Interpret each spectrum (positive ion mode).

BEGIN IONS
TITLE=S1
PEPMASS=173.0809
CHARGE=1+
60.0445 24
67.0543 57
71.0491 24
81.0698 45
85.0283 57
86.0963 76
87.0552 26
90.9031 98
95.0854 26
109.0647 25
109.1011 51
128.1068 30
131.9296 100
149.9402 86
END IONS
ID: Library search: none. No confident formula. Precursor loses CH2O2 + H2O to 109.0647. Low-mass fragments fit 85.0283 C4H5O2+, 81.0698 C6H9+, 67.0543 C5H7+. RT 0.6 min.

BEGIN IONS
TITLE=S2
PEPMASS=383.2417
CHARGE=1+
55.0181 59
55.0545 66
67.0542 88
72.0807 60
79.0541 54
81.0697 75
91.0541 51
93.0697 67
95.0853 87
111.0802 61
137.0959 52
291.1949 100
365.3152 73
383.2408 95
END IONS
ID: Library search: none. No confident formula. Low-mass fragments fit 95.0853 C7H11+, 81.0697 C6H9+, 67.0542 C5H7+. RT 2.7 min.

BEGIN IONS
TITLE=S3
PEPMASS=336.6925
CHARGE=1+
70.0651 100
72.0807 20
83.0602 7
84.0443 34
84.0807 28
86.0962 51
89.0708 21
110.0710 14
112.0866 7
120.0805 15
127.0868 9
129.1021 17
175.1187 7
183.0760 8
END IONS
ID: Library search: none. No confident formula. Low-mass fragments fit 86.0962 C5H12N+, 84.0443 C4H6NO+, 70.0651 C4H8N+. Commonly read as 86.0962 (leucine or isoleucine immonium), 84.0443 (glutamate or glutamine fragment), 70.0651 (proline immonium), though other structures fit. RT 0.6 min.

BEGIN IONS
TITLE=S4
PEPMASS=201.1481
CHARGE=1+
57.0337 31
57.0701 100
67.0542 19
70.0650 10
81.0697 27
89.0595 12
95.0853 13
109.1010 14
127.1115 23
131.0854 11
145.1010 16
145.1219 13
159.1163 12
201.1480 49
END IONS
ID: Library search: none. No confident formula. Low-mass fragments fit 81.0697 C6H9+, 57.0701 C4H9+, 57.0337 C3H5O+. RT 2.7 min.

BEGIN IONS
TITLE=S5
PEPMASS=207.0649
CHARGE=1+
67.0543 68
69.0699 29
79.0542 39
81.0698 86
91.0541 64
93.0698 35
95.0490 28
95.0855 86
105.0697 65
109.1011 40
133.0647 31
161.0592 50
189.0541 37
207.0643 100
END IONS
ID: The ion is C11H11O4+. RT 0.1 min.

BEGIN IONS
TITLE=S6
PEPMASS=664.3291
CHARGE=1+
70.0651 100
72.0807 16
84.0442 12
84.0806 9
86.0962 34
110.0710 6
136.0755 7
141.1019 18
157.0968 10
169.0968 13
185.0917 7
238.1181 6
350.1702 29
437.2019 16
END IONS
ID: Likely formula C30H45N7O10 ([M+H]+, ion C30H46N7O10+). Class: Polypeptides. RT 2.2 min.
Ranked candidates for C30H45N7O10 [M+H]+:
- CC(C)CC(N)C(=O)NC(CC(N)=O)C(=O)NC(CO)C(=O)N1CCCC1C(=O)NC(C)C(=O)NC(Cc1ccc(O)cc1)C(=O)O (in silico) (17%)
- none of these (83%)

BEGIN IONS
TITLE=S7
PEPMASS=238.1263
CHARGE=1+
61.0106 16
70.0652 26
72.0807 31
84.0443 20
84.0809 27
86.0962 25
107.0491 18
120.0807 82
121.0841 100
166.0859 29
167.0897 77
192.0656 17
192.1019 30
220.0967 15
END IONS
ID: Likely formula C12H16N2O3 ([M+H]+, ion C12H17N2O3+). The selected precursor is its M+1 isotope peak. RT 1.2 min.

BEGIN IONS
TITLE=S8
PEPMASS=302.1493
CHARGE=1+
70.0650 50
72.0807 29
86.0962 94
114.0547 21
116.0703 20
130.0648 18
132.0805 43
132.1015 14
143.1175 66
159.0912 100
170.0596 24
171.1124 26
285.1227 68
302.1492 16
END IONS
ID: [M+H]+ of C16H19N3O3; probably trp-pro, NC(Cc1c[nH]c2ccccc12)C(=O)N1CCCC1C(=O)O or a near isomer. Class: Carboxylic acids and derivatives. RT 2.3 min.
Ranked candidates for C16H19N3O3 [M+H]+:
- trp-pro, NC(Cc1c[nH]c2ccccc12)C(=O)N1CCCC1C(=O)O (79%)
- none of these (21%)

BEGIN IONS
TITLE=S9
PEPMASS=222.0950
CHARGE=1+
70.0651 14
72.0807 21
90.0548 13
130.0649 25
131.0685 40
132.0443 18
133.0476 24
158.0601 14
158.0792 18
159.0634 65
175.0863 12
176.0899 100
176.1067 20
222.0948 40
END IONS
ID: The ion is C11H13N2O3+. The selected precursor is its M+1 isotope peak. RT 0.7 min.

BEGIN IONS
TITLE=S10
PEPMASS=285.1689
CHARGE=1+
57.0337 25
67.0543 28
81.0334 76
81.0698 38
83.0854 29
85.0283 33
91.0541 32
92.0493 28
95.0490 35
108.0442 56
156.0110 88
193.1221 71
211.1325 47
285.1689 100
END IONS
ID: Likely formula C15H24O5 ([M+H]+, ion C15H25O5+). RT 2.9 min.
Ranked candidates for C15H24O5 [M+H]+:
- O=C(CCCCCCCc1ccco1)OCC(O)CO (in silico) (11%)
- CCC=CCC1C(=O)CCC1CC(=O)OCC(O)CO (10%)
- none of these (79%)

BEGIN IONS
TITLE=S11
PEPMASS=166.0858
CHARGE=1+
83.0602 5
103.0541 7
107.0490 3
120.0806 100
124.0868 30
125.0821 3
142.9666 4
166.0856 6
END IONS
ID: [M+H]+ of C9H11NO2, probably Phenylalanine, NC(Cc1ccccc1)C(=O)O. RT 3.7 min.
Ranked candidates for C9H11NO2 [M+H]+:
- Phenylalanine, NC(Cc1ccccc1)C(=O)O (89%)
- none of these (11%)

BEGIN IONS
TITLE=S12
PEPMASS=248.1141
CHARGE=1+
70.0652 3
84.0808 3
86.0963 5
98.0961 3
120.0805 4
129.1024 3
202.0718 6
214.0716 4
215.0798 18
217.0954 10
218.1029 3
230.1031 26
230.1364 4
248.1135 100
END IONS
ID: Likely formula C11H13N5O2 ([M+H]+, ion C11H14N5O2+). RT 1.4 min.
Ranked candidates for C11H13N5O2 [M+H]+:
- CC(CO)c1cn2c3nc[nH]c3c(=O)n(C)c2n1 (in silico) (17%)
- none of these (83%)

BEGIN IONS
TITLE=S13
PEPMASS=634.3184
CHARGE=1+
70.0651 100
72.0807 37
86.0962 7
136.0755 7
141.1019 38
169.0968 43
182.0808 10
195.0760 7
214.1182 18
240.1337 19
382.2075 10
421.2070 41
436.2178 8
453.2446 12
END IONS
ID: Likely formula C29H43N7O9 ([M+H]+, ion C29H44N7O9+). Class: Polypeptides. RT 2.2 min.
Ranked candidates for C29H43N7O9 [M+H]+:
- CC(NC(=O)C(C)NC(=O)C1CCCN1C(=O)C(CC(N)=O)NC(=O)C(N)C(C)C)C(=O)NC(Cc1ccc(O)cc1)C(=O)O (in silico) (17%)
- none of these (83%)

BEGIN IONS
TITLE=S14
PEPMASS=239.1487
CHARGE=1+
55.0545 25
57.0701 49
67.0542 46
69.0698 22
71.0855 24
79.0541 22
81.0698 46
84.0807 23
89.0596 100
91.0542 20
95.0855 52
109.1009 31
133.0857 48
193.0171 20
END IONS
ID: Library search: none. No confident formula. Low-mass fragments fit 133.0857 C6H13O3+, 89.0596 C4H9O2+, 57.0701 C4H9+. Commonly read as 133.0857 (polyethylene glycol unit), 89.0596 (polyethylene glycol unit), though other structures fit. RT 1.3 min.

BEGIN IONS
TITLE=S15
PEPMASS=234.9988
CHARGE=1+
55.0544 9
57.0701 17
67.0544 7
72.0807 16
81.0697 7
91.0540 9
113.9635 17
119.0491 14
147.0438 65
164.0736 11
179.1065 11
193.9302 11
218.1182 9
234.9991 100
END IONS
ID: Tentative composition C10H7N2OS2+. This spectrum alone may not be enough to confirm it. RT 1.8 min.

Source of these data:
Organism: Mus musculus
MS platform: Q Exactive
Study design: Mouse stomach tissue and stomach content were profiled by untargeted LC-MS/MS to map the gut metabolome in Chagas disease. Infected and uninfected mice were sampled at two time points (12 and 89 days).
Material: stomach tissue
Method: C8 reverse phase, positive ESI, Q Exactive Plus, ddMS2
Study: Mice GIMap Stomach Positive
Accession: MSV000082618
